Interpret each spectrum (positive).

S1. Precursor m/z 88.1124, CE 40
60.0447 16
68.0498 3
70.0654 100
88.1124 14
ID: Ion formula probably C5H14N+. The spectrum may be mixed. Elutes at 0.2 min.

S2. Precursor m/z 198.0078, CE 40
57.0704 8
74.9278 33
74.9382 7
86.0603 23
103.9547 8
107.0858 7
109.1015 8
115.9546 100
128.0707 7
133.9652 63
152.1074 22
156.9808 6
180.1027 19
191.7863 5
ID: Reads as inorganic or metal-containing ion. The spectrum may be mixed. Elutes at 0.2 min.

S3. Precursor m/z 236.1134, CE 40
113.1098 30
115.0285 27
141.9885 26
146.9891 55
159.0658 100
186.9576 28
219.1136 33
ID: Tentatively triacetin, CC(=O)OCC(COC(C)=O)OC(C)=O (C9H14O6, [M+NH4]+). Elutes at 0.2 min.

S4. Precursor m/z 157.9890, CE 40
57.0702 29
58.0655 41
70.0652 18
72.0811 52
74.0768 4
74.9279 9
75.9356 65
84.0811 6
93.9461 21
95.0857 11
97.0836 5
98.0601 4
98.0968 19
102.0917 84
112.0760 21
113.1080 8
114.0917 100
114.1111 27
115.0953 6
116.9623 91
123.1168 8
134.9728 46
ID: Formula: undetermined. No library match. The spectrum may be mixed. Elutes at 0.2 min.

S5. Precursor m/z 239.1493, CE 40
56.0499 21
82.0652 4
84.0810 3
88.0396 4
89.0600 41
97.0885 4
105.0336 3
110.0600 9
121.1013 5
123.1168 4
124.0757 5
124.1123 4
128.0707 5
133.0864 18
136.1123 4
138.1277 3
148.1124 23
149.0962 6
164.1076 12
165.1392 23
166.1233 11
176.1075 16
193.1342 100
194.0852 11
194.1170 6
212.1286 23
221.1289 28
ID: Small ions: 166.1233 C10H16NO+, 165.1392 C10H17N2+, 164.1076 C10H14NO+, 133.0864 C6H13O3+, 128.0707 C6H10NO2+, 124.0757 C7H10NO+, 110.0600 C6H8NO+, 89.0600 C4H9O2+, 56.0499 C3H6N+. Often a marker: 133.0864 (polyethylene glycol unit), 89.0600 (polyethylene glycol unit); isomers are possible. Formula: undetermined. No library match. The spectrum may be mixed. Elutes at 0.2 min.

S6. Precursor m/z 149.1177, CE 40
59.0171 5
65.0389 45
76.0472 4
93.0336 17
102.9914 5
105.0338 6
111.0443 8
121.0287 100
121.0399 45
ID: Ion formula probably C7H17O3+. The spectrum may be mixed. Elutes at 0.2 min.

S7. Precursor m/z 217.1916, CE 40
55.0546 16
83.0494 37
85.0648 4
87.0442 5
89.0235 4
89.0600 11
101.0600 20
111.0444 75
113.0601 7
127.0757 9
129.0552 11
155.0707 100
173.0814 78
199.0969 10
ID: Small ions: 101.0600 C5H9O2+, 89.0600 C4H9O2+, 55.0546 C4H7+. Formula: undetermined. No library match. The spectrum may be mixed. Elutes at 0.2 min.

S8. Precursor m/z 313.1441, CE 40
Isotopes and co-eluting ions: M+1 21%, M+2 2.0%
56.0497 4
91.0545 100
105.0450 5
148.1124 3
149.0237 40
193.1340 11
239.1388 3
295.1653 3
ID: Small ions: 91.0545 C7H7+. Often a marker: 91.0545 (benzyl or tropylium); isomers are possible. Formula: undetermined. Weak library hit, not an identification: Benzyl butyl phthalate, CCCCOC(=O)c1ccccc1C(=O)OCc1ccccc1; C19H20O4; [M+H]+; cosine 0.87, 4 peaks. Elutes at 0.2 min.

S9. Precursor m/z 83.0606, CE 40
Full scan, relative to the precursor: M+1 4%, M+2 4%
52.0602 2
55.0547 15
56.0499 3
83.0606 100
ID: Ion C4H7N2+, likely [M+H]+ of C4H6N2; structure open. Elutes at 0.2 min.

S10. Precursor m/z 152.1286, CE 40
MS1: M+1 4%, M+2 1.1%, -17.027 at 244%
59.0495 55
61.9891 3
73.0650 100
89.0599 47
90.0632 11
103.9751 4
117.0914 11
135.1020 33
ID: Tentatively 2-(2-Ethoxyethoxy)ethanol, CCOCCOCCO or a related isomer (C6H14O3, [M+NH4]+). Likely class: Organooxygen compounds. Elutes at 0.2 min.
Structure candidates for C6H14O3 [M+NH4]+, most likely first: 2-(2-Ethoxyethoxy)ethanol, CCOCCOCCO 0.48 | none of these 0.52
Assigned peaks: m/z 59.0495 C3H7O+ | m/z 73.0650 C4H9O+ | m/z 89.0599 C4H9O2+ | m/z 117.0914 C6H13O2+ | m/z 135.1020 C6H15O3+

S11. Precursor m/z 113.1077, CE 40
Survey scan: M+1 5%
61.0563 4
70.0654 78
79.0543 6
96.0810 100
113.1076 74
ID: Ion C6H13N2+, likely [M+H]+ of C6H12N2; structure open. Elutes at 0.2 min.
Assigned peaks: m/z 70.0654 C4H8N+ | m/z 96.0810 C6H10N+ | m/z 113.1076 precursor

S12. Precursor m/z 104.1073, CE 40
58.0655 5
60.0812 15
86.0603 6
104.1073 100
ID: Tentatively Choline, C[N+](C)(C)CCO or a related isomer (C5H14NO, [M]+). Likely class: Organonitrogen compounds. The spectrum may be mixed. Elutes at 0.2 min.
Structure candidates for C5H14NO [M]+, most likely first: Choline, C[N+](C)(C)CCO 0.46 | none of these 0.54
Assigned peaks: m/z 58.0655 C3H8N+ | m/z 60.0812 C3H10N+ | m/z 104.1073 precursor

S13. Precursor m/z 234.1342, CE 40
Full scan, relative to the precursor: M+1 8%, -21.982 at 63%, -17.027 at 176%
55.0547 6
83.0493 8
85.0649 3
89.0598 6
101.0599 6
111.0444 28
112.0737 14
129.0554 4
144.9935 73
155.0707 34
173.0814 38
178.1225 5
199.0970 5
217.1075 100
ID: Likely Lactone G (AA-DEG), O=C1CCCCC(=O)OCCOCCO1 or a close isomer (C10H16O5, [M+NH4]+). Elutes at 0.2 min.
Structure candidates for C10H16O5 [M+NH4]+, most likely first: Lactone G (AA-DEG), O=C1CCCCC(=O)OCCOCCO1 0.39 | 9,10-dimethyl-1,4,7-trioxacycloundecane-8,11-dione, CC1C(=O)OCCOCCOC(=O)C1C 0.03 | none of these 0.58
Assigned peaks: m/z 55.0547 C4H7+ | m/z 83.0493 C5H7O+ | m/z 89.0598 C4H9O2+ | m/z 101.0599 C5H9O2+ | m/z 111.0444 C6H7O2+ | m/z 129.0554 C6H9O3+ | m/z 155.0707 C8H11O3+ | m/z 173.0814 C8H13O4+ | m/z 199.0970 C10H15O4+ | m/z 217.1075 C10H17O5+

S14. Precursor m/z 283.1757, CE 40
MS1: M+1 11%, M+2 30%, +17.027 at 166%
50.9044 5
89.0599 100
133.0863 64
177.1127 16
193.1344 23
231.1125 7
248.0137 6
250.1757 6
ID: Likely Hexaethylene glycol, OCCOCCOCCOCCOCCOCCO or a close isomer (C12H26O7, [M+H]+). Likely class: Organooxygen compounds. Elutes at 0.2 min.
Structure candidates for C12H26O7 [M+H]+, most likely first: Hexaethylene glycol, OCCOCCOCCOCCOCCOCCO 0.40 | none of these 0.60
Assigned peaks: m/z 89.0599 C4H9O2+ | m/z 133.0863 C6H13O3+ | m/z 177.1127 C8H17O4+

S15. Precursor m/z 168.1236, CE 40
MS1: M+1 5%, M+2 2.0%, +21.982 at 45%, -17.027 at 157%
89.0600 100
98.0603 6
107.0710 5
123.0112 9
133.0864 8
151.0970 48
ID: Tentatively Triethylene glycol, OCCOCCOCCO or a related isomer (C6H14O4, [M+NH4]+). Likely class: Organooxygen compounds. Elutes at 0.2 min.
Structure candidates for C6H14O4 [M+NH4]+, most likely first: Triethylene glycol, OCCOCCOCCO 0.49 | none of these 0.51
Assigned peaks: m/z 89.0600 C4H9O2+ | m/z 107.0710 C4H11O3+ | m/z 133.0864 C6H13O3+ | m/z 151.0970 C6H15O4+

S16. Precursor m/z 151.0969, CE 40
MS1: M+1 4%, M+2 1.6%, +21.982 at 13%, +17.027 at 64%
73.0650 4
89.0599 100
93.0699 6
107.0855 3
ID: Ion C6H15O4+, likely [M+H]+ of C6H14O4; structure open. Elutes at 0.2 min.
Structure candidates for C6H14O4 [M+H]+, most likely first: Triethylene glycol, OCCOCCOCCO 0.41 | none of these 0.59
Assigned peaks: m/z 89.0599 C4H9O2+

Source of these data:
Acquired on: Thermo Q Exactive HF-X Orbitrap
Preparation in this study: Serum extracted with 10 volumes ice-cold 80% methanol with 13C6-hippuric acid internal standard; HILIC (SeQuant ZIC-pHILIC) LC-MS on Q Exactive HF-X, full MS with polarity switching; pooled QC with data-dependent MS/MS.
This injection: run type: pooled QC; method: positive ion data-dependent MS/MS; material: Blood (serum); chromatography: HILIC; SeQuant ZIC- pHILIC (150 x 2.1mm,5um)
Dataset: Aromatic Microbial Metabolite Hippuric Acid Potentiates Pro-Inflammatory Responses in Macrophages through TLR-MyD88 Signaling and Lipid Remodeling - Non-targeted metabolomics of C57BL/6 mice infected with Escherichia coli
Accession: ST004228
